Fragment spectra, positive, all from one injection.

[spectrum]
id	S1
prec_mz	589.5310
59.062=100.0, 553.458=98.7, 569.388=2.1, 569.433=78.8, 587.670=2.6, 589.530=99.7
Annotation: Composition C37H69N2O3+; not identified further. This ion alone may not settle the call. Some main peaks are unassigned, so the spectrum may be mixed. Elutes at 494 s.

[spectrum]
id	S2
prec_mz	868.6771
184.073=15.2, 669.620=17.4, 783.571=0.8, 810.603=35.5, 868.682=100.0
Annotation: Tentatively the lipid PC 42:3 (C50H94NO8P, [M+H]+). Elutes at 500 s.
Peaks:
184.073 C5H15NO4P+
669.620 C45H81O3+
810.603 C46H85NO8P+
868.682 C50H95NO8P+ (precursor)

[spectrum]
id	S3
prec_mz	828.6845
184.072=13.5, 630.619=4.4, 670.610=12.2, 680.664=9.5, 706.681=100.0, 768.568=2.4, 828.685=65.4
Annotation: Tentatively the lipid LPC 40:2 (C48H94NO7P, [M+H]+). A better scan would help confirm this. Elutes at 510 s.
Peaks:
184.072 C5H15NO4P+
630.619 C42H80NO2+
680.664 C47H86NO+
828.685 C48H95NO7P+ (precursor)

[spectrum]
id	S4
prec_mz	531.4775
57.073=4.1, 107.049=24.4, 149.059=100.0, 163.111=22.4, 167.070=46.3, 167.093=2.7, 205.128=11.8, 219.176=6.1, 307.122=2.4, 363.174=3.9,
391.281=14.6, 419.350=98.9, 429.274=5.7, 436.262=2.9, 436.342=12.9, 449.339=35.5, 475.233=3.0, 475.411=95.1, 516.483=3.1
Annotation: Likely Irganox 1076, CCCCCCCCCCCCCCCCCCOC(=O)CCc1cc(C(C)(C)C)c(O)c(C(C)(C)C)c1 or a close isomer (C35H62O3, [M+H]+). Likely class: Fatty Acyls. Elutes at 493 s.
Candidates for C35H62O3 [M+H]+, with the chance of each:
Irganox 1076, CCCCCCCCCCCCCCCCCCOC(=O)CCc1cc(C(C)(C)C)c(O)c(C(C)(C)C)c1: 0.75
not listed: 0.25
Peaks:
107.049 C7H7O+
149.059 C9H9O2+
163.111 C11H15O+
167.070 C9H11O3+
219.176 C15H23O+
419.350 C27H47O3+
475.411 C31H55O3+

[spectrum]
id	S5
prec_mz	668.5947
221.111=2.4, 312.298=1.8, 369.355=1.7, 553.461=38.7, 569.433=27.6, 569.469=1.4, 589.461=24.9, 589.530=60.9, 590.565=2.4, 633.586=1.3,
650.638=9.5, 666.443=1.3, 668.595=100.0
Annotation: C42H79NNaO3+; most likely C42H79NO3 as [M+Na]+. No structure assigned. A better scan would help confirm this. Elutes at 494 s.
Peaks:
553.461 C35H62NaO3+
668.595 C42H79NNaO3+ (precursor)

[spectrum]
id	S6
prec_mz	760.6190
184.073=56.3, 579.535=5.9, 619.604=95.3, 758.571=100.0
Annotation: Tentative composition C43H87NO7P+. A better scan would help confirm this. Elutes at 503 s.
Peaks:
184.073 C5H15NO4P+
579.535 C37H71O4+
619.604 C41H79O3+

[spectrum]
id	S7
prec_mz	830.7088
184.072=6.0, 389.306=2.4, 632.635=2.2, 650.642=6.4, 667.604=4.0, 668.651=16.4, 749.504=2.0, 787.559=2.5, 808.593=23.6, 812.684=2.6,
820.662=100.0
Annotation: Tentative composition C48H96NO9+. Some main peaks are unassigned, so the spectrum may be mixed. Elutes at 494 s.

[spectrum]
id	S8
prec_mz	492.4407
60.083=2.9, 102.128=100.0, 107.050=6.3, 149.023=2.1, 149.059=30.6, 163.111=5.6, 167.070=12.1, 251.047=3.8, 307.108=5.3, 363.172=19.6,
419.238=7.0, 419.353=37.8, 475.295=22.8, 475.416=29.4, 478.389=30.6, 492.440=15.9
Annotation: Tentative composition C31H58NO3+. Elutes at 496 s.
Peaks:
107.050 C7H7O+
149.059 C9H9O2+
163.111 C11H15O+
167.070 C9H11O3+
419.353 C27H47O3+
475.416 C31H55O3+
492.440 C31H58NO3+ (precursor)

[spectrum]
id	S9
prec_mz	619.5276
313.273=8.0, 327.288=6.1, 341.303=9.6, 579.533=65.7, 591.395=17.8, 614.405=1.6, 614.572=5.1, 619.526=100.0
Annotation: Tentative composition C37H72NaO5+. Elutes at 509 s.
Peaks:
313.273 C19H37O3+
327.288 C20H39O3+
341.303 C21H41O3+
619.526 C37H72NaO5+ (precursor)

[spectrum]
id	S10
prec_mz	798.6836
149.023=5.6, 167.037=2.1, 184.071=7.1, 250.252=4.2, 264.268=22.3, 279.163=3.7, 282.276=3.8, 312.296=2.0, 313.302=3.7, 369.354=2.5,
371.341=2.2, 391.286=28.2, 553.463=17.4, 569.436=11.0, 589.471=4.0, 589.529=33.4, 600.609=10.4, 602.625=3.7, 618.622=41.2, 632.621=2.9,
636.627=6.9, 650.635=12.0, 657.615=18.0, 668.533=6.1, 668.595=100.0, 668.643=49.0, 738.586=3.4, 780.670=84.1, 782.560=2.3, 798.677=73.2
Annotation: C47H92NO8+; most likely C47H91NO8 as [M+H]+. No structure assigned. Elutes at 494 s.
Peaks:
149.023 C8H5O3+
250.252 C17H32N+
264.268 C18H34N+
569.436 C33H61O7+
600.609 C41H78NO+
618.622 C41H80NO2+
636.627 C41H82NO3+
657.615 C44H81O3+
668.595 C44H78NO3+
780.670 C47H90NO7+
798.677 C47H92NO8+ (precursor)

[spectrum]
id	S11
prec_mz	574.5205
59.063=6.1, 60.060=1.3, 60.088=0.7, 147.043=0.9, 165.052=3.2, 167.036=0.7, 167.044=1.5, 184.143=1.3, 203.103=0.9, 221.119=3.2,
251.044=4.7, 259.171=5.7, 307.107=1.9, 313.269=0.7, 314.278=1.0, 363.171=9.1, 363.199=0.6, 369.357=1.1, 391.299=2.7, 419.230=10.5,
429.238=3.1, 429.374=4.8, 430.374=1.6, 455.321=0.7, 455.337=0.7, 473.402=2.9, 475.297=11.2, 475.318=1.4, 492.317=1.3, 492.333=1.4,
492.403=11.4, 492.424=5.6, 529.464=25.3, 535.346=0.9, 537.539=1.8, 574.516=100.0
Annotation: Composition C37H68NO3+; not identified further. A better scan would help confirm this. Elutes at 507 s.

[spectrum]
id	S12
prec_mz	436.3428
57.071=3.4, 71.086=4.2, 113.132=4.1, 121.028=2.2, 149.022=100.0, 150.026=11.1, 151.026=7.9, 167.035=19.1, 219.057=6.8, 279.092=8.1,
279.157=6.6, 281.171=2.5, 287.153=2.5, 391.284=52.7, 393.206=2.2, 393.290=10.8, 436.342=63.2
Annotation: C26H46NO4+; most likely C26H42O4 as [M+NH4]+. No structure assigned. Likely class: Benzene and substituted derivatives. Elutes at 493 s.
Peaks:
71.086 C5H11+
113.132 C8H17+
149.022 C8H5O3+
167.035 C8H7O4+
279.157 C16H23O4+
391.284 C24H39O4+
436.342 C26H46NO4+ (precursor)

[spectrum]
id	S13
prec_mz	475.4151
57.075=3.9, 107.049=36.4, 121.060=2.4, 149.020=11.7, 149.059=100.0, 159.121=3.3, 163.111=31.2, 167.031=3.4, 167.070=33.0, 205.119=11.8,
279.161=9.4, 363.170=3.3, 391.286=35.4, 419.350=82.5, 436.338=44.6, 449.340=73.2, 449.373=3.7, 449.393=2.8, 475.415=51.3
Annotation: C31H55O3+; most likely C31H54O3 as [M+H]+. No structure assigned. Likely class: Fatty Acyls. A better scan would help confirm this. Elutes at 493 s.
Candidates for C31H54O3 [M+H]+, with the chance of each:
octadecyl 3-(3-tert-butyl-4-hydroxyphenyl)propanoate, CCCCCCCCCCCCCCCCCCOC(=O)CCc1ccc(O)c(C(C)(C)C)c1: 0.44
tetradecyl 3-(3,5-ditert-butyl-4-hydroxyphenyl)propanoate, CCCCCCCCCCCCCCOC(=O)CCc1cc(C(C)(C)C)c(O)c(C(C)(C)C)c1: 0.04
not listed: 0.52
Peaks:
107.049 C7H7O+
149.059 C9H9O2+
163.111 C11H15O+
167.070 C9H11O3+
419.350 C27H47O3+
475.415 C31H55O3+ (precursor)

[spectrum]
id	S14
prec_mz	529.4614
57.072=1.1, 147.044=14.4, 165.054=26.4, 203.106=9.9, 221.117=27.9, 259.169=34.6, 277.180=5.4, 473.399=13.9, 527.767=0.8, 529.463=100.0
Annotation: [M+H]+ of C35H60O3; a weak lead is CCCCCCCCCCCCCCCCCCOC(=O)C=Cc1cc(C(C)(C)C)c(O)c(C(C)(C)C)c1 or something close to it. Elutes at 504 s.
Candidates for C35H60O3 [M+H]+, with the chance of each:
CCCCCCCCCCCCCCCCCCOC(=O)C=Cc1cc(C(C)(C)C)c(O)c(C(C)(C)C)c1: 0.67
not listed: 0.33
Peaks:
147.044 C9H7O2+
165.054 C9H9O3+
203.106 C13H15O2+
221.117 C13H17O3+
259.169 C17H23O2+
277.180 C17H25O3+
473.399 C31H53O3+
529.463 C35H61O3+ (precursor)

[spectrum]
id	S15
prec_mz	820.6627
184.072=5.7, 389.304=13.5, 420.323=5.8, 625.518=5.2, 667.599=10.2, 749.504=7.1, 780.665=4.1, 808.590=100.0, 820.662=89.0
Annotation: Tentative composition C47H91NNaO8+. This ion alone may not settle the call. Elutes at 494 s.

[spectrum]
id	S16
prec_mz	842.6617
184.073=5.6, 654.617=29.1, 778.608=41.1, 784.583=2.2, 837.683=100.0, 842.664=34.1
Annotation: Tentative composition C48H93NO8P+. A better scan would help confirm this. Elutes at 503 s.

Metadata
Organism: Mus musculus
Treatment: maternal Mediterranean diet plus BPA
Material: plasma
Time: 10 months
Project: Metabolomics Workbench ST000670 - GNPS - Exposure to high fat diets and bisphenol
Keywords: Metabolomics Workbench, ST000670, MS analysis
